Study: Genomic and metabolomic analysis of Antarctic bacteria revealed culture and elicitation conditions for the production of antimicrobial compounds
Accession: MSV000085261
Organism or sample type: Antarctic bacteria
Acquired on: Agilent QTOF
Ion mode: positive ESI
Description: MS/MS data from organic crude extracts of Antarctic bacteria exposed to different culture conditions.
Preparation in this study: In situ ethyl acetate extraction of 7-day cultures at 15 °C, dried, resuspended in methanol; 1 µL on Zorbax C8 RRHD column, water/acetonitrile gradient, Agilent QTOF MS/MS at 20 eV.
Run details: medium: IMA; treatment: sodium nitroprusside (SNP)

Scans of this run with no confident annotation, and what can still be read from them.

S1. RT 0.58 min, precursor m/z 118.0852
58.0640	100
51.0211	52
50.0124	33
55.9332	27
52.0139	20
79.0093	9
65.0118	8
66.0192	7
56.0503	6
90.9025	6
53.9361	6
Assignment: Ion formula C5H12NO2+; adduct and structure open. A better scan would help confirm this. Some main peaks are unassigned, so the spectrum may be mixed.

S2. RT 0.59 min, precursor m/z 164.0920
66.0206	100
67.0268	24
119.0324	18
52.0160	17
54.0212	14
53.0150	9
93.0296	7
56.9645	7
77.0142	7	C4HN2+ loss of C3H9N3
94.0377	6
79.0284	5	C4H3N2+ loss of C3H7N3
80.0368	5
65.0117	4	C3HN2+ loss of C4H9N3
81.0364	4
78.0238	3
92.0248	3
65.9619	3
85.9809	2
105.0430	2
Assignment: Likely formula C7H9N5 ([M+H]+, ion C7H10N5+). A better scan would help confirm this.
Chance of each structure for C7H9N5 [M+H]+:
- 0.41 6-dimethylaminopurine, CN(C)c1ncnc2nc[nH]c12
- 0.04 N,N-dimethylpurin-4-amine, CN(C)C12N=CN=CC1=NC=N2
- 0.55 other

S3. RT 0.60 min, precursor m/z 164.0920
66.0205	100
64.0039	21
93.0302	20
52.0177	20	C3H2N+
54.0230	18
67.0265	13
65.0124	12	C3HN2+ loss of C4H9N3
92.0211	11
94.0395	8	C4H4N3+ loss of C3H6N2
56.9663	8
55.0290	8
79.0268	7
90.0418	6
95.0450	6
117.0531	5
53.0265	5
68.0338	5
55.0412	5
81.0456	3
119.0316	3
80.0217	2
Assignment: [M+H]+ of C7H9N5, probably 6-dimethylaminopurine, CN(C)c1ncnc2nc[nH]c12.
Chance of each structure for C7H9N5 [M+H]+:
- 0.85 6-dimethylaminopurine, CN(C)c1ncnc2nc[nH]c12
- 0.15 other

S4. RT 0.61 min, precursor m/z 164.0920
66.0212	100
65.0131	30	C3HN2+ loss of C4H9N3
53.0119	20	C2HN2+
67.0286	12	C3H3N2+ loss of C4H7N3
94.0330	11
51.0204	10
52.0172	10	C3H2N+
54.0217	9
68.0499	7	C4H6N+ loss of C3H4N4
56.0288	7
80.0371	7
55.0298	3
105.0286	2
Assignment: [M+H]+ of C7H9N5, probably 6-dimethylaminopurine, CN(C)c1ncnc2nc[nH]c12.
Chance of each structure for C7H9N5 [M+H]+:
- 0.84 6-dimethylaminopurine, CN(C)c1ncnc2nc[nH]c12
- 0.16 other

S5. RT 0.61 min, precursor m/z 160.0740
77.0380	100	C6H5+ loss of C4H5NO
51.0231	66	C4H3+
66.0223	41
63.0237	28	C5H3+ loss of C5H7NO
102.0460	22
89.0356	20
76.0302	17
78.0331	15	C5H4N+ loss of C5H6O
90.0443	14
64.0279	13
88.0253	12
115.0531	12	C9H7+ loss of CH3NO
52.0302	11
66.0405	10
130.0627	9
53.0369	9	C4H5+
74.0133	8
79.0295	7
52.0190	7	C3H2N+
68.0378	7
62.0129	6
98.0167	6
65.0363	5
54.0236	5
67.0277	5
69.0461	5
85.0053	5
50.0155	4
Assignment: Ion formula probably C10H10NO+.

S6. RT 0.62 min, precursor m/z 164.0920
66.0201	100
67.0282	63	C3H3N2+ loss of C4H7N3
54.0206	25
77.0105	24
79.0290	23	C4H3N2+ loss of C3H7N3
94.0389	22	C4H4N3+ loss of C3H6N2
52.0158	22
54.0337	21	C3H4N+
53.0119	18	C2HN2+
102.0423	14
92.0211	14
65.0109	13
80.0202	13
121.0461	12
51.0217	10	C4H3+
80.0373	9
69.0422	7
55.9334	7
68.0379	5
92.0338	4
92.0803	3
Assignment: [M+H]+ of C7H9N5, probably 6-dimethylaminopurine, CN(C)c1ncnc2nc[nH]c12.
Chance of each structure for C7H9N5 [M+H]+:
- 0.84 6-dimethylaminopurine, CN(C)c1ncnc2nc[nH]c12
- 0.16 other

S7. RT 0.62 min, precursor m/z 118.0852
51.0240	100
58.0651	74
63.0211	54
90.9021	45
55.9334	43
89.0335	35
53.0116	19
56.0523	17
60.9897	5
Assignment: Ion formula C5H12NO2+; adduct and structure open. A better scan would help confirm this. Some main peaks are unassigned, so the spectrum may be mixed.

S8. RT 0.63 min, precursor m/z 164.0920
66.0208	100
93.0327	24
53.0249	21
52.0180	21	C3H2N+
67.0256	19
94.0364	17
54.0235	15
80.0516	13
79.0268	12
56.0471	12
80.0286	11
95.0598	11	C5H7N2+ loss of C2H3N3
53.0373	9	C4H5+
82.0522	9
83.0569	9
53.0129	9	C2HN2+
92.0237	9	C4H2N3+ loss of C3H8N2
54.0364	7
68.0331	6
52.9391	6
57.0411	5
70.9383	4
77.0369	4
64.0183	4
65.0128	2
66.0765	2
Assignment: [M+H]+ of C7H9N5, probably 6-dimethylaminopurine, CN(C)c1ncnc2nc[nH]c12.
Chance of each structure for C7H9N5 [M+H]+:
- 0.84 6-dimethylaminopurine, CN(C)c1ncnc2nc[nH]c12
- 0.16 other

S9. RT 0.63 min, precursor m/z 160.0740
77.0380	100	C6H5+ loss of C4H5NO
51.0228	82	C4H3+
89.0370	52	C7H5+ loss of C3H5NO
63.0227	31	C5H3+ loss of C5H7NO
65.0400	28
67.0271	18
115.0515	17
79.0258	17
107.0590	16
65.0123	16
77.0124	14
64.0167	13	C4H2N+ loss of C6H8O
78.0316	12
54.0188	11
66.0204	11
53.0125	10
68.0362	10
81.0345	9	C5H5O+ loss of C5H5N
52.0189	8	C3H2N+
55.0163	8	C3H3O+
78.0450	8
90.0452	7
80.9396	7
50.0165	7
129.0485	7
92.0476	7	C6H6N+ loss of C4H4O
66.0430	6
119.0393	6
Assignment: Likely formula C10H9NO ([M+H]+, ion C10H10NO+). A better scan would help confirm this.

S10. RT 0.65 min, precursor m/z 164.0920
66.0208	100
53.0116	56	C2HN2+
55.0271	51
54.0190	47
68.0349	46
79.0263	42
67.0283	26	C3H3N2+ loss of C4H7N3
55.0540	23	C4H7+
71.0585	19
52.0175	18	C3H2N+
53.0247	17
65.0129	15	C3HN2+ loss of C4H9N3
94.0369	14
77.0113	11
77.0368	8
72.9351	7
51.0222	6	C4H3+
93.0350	6
67.0440	4
65.0377	4
107.0576	2
Assignment: [M+H]+ of C7H9N5, probably 6-dimethylaminopurine, CN(C)c1ncnc2nc[nH]c12.
Chance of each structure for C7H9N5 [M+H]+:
- 0.84 6-dimethylaminopurine, CN(C)c1ncnc2nc[nH]c12
- 0.16 other

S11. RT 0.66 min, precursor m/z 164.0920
66.0206	100
95.0589	37	C5H7N2+ loss of C2H3N3
77.0110	34
65.0120	32	C3HN2+ loss of C4H9N3
77.0372	25
80.0339	18
81.0520	17
79.0293	15	C4H3N2+ loss of C3H7N3
51.0203	14
62.0122	13
88.0308	13
81.0299	11
56.0501	10	C3H6N+
88.0154	9
54.0318	9
65.0377	6
66.0427	6
80.0486	5	C5H6N+ loss of C2H4N4
78.0324	4
54.0209	4
93.0315	3
104.0488	3
76.0176	3
60.9851	3
53.0266	3
Assignment: Ion formula probably C7H10N5+.

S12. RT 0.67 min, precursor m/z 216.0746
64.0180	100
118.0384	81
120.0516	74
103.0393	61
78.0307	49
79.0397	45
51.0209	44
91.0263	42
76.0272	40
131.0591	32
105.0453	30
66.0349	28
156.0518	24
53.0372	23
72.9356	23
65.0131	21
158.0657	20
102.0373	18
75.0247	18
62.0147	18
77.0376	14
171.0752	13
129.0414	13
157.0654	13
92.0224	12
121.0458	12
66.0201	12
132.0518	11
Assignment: Ion formula probably C11H10N3O2+. A better scan would help confirm this.

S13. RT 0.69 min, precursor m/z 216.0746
64.0167	100	C4H2N+
76.0309	43
118.0368	33
79.0389	22
78.0332	22	C5H4N+
91.0279	20	C5H3N2+
129.0441	18	C8H5N2+ loss of C3H5NO2
130.0489	17
103.0437	16
104.0475	14
92.0307	13
117.0517	12
77.0376	12	C6H5+
120.0563	12
52.0244	12
63.0237	11	C5H3+
51.0217	11	C4H3+
101.9196	11
55.9332	10
170.0678	10
53.0116	9
158.0615	9
156.0550	8	C9H6N3+ loss of C2H4O2
80.0461	8
157.0596	8
115.0427	8
50.0137	8
105.0438	7	C6H5N2+
Assignment: Likely formula C11H9N3O2 ([M+H]+, ion C11H10N3O2+). A better scan would help confirm this.

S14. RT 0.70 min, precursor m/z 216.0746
64.0174	100	C4H2N+
102.0324	60	C7H4N+
53.0380	43	C4H5+
51.0215	43	C4H3+
78.0313	40
65.0248	38
118.0364	37
90.0419	29
129.0412	29
105.0501	27
119.0450	23
65.0373	23	C5H5+
90.0318	22
105.0383	21
143.0595	21	C9H7N2+ loss of C2H3NO2
104.0492	20	C7H6N+
103.0404	18
80.0459	18
101.0391	18	C8H5+
158.0757	18
131.0644	18
159.0813	17
103.0521	16
72.9997	15
79.0381	15
139.0246	15
116.0495	14	C8H6N+
75.0202	14
Assignment: Ion formula probably C11H10N3O2+. A better scan would help confirm this.

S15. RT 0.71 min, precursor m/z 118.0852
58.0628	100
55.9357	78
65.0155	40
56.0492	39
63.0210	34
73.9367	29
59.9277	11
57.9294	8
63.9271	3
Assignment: Ion formula C5H12NO2+; adduct and structure open. A better scan would help confirm this. Some main peaks are unassigned, so the spectrum may be mixed.

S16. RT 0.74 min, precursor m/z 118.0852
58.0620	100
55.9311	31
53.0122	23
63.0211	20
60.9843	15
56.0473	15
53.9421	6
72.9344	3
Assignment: Ion formula C5H12NO2+; adduct and structure open. A better scan would help confirm this. Some main peaks are unassigned, so the spectrum may be mixed.

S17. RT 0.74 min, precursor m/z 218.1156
77.0381	100	C6H5+
130.0651	64	C9H8N+ loss of C4H8O2
103.0533	38	C8H7+
72.9979	25
78.0401	16
51.0220	16	C4H3+
102.0459	12
129.0558	12
53.0372	11	C4H5+
88.0187	10
56.9627	10
58.0634	8	C3H8N+
66.0400	7
128.0539	6
131.0667	6
144.0739	6
158.0574	5
91.0503	5
118.0633	4	C8H8N+
92.0451	4
65.0404	4
119.0271	4
104.0593	4
65.9647	4
102.0307	4
106.0617	3
79.0485	3
129.8939	3
Assignment: Likely formula C13H15NO2 ([M+H]+, ion C13H16NO2+). Likely class: Indoles and derivatives.

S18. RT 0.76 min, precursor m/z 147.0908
51.0224	100	C4H3+ loss of C5H8N2
78.0341	35	C5H4N+ loss of C4H7N
52.0315	31
77.0363	23
66.0371	17
53.0371	13
63.0217	12	C5H3+ loss of C4H8N2
104.0471	7
52.9393	6
50.0141	6
102.0309	5
65.0325	5
79.0399	5
64.0271	5
64.0149	5
67.0241	4
62.0149	3
72.9351	2
Assignment: [M+H]+ of C9H10N2; best candidate, uncertain: Dimethylbenzimidazole, Cc1cc2nc[nH]c2cc1C.
Chance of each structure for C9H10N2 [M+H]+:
- 0.51 Dimethylbenzimidazole, Cc1cc2nc[nH]c2cc1C
- 0.06 1,3-Dimethylpyrrolo[1,2-a]pyrazine, Cc1cn2cccc2c(C)n1
- 0.05 3,4-Dimethylpyrrolo[1,2-a]pyrazine, Cc1ncc2cccn2c1C
- 0.38 other

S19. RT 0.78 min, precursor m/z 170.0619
54.0320	100	C3H4N+
77.0371	96	C6H5+ loss of C2H7NOS
53.0398	76	C4H5+
70.9944	52	C3H3S+ loss of C5H9NO
58.9953	51	C2H3S+
65.0393	50	C5H5+
101.0325	49
72.9906	37
63.0217	36	C5H3+
78.0406	33
51.0213	31	C4H3+
130.0619	27
97.0089	24	C5H5S+ loss of C3H7NO
57.9866	19
84.0038	14
67.0379	13
66.0322	6	C4H4N+
72.9344	3
Assignment: Likely formula C8H11NOS ([M+H]+, ion C8H12NOS+).
